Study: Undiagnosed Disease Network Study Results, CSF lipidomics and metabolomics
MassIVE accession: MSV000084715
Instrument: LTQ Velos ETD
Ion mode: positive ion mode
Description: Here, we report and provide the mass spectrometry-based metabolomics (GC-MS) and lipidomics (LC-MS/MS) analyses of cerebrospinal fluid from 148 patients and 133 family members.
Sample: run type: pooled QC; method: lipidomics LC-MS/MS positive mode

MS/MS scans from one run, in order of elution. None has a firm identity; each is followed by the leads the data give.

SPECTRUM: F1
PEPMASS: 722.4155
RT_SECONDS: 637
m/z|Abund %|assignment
213.119|3|
532.279|100|C29H39N3NaO5+ loss of C13H18O
533.264|22|
704.595|3|
705.499|16|
Assignment: Tentatively Antioxidant TH-1790, Cc1cc(C(C)(C)C)c(O)c(C)c1Cn1c(=O)n(Cc2c(C)cc(C(C)(C)C)c(O)c2C)c(=O)n(Cc2c(C)cc(C(C)(C)C)c(O)c2C)c1=O (C42H57N3O6, [M+Na]+). This scan alone may not settle the call.
Structure candidates for C42H57N3O6 [M+Na]+, most likely first: Antioxidant TH-1790, Cc1cc(C(C)(C)C)c(O)c(C)c1Cn1c(=O)n(Cc2c(C)cc(C(C)(C)C)c(O)c2C)c(=O)n(Cc2c(C)cc(C(C)(C)C)c(O)c2C)c1=O, p=0.53; CCc1cc(Cn2c(=O)n(Cc3cc(CC)c(O)c(C(C)(C)C)c3)c(=O)n(Cc3cc(CC)c(O)c(C(C)(C)C)c3)c2=O)cc(C(C)(C)C)c1O, p=0.03; CC(C)c1cc(Cn2c(=O)n(Cc3cc(C(C)C)c(O)c(C(C)C)c3)c(=O)n(Cc3cc(C(C)C)c(O)c(C(C)C)c3)c2=O)cc(C(C)C)c1O, p=0.03; not listed, p=0.41

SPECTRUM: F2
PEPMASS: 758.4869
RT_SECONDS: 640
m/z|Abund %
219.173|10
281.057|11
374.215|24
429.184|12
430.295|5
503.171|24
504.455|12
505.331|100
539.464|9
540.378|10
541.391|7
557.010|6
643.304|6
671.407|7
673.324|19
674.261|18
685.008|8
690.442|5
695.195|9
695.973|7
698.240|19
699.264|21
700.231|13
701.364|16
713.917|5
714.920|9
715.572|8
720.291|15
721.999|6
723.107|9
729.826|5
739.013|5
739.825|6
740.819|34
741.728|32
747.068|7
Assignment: Tentative composition C44H64N5O6+. Another ion of the same compound would help confirm this.

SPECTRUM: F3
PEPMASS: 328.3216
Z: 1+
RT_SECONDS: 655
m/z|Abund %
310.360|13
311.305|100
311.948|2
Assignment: Ion formula C20H42NO2+; adduct and structure open. Some main peaks are unassigned, so the spectrum may be mixed.

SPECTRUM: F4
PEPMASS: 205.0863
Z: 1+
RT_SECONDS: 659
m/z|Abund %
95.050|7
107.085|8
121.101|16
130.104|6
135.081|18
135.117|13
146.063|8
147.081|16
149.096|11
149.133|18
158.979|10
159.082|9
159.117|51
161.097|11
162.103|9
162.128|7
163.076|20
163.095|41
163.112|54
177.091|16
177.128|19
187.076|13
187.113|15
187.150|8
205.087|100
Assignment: Tentative composition C12H13O3+. This scan alone may not settle the call.

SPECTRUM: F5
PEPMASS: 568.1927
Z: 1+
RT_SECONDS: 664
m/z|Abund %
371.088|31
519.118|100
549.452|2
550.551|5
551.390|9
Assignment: Reads as siloxane background ion. This scan alone may not settle the call.

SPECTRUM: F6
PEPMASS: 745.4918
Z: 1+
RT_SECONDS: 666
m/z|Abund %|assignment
203.103|5|C8H15N2O4+
219.117|100|C17H15+
672.282|13|
687.501|2|
689.385|3|
726.376|3|
727.693|18|
728.572|41|
Assignment: Ion C44H65N4O6+, likely [M+NH4]+ of C44H61N3O6; structure open. Another ion of the same compound would help confirm this.

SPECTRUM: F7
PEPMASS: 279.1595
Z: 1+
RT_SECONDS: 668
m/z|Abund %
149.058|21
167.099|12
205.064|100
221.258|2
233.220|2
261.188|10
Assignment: Tentative composition C16H23O4+. Some main peaks are unassigned, so the spectrum may be mixed.

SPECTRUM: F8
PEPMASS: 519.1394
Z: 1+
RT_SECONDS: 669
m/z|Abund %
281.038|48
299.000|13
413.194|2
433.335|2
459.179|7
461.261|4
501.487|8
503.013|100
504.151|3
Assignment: Reads as siloxane background ion. This scan alone may not settle the call.
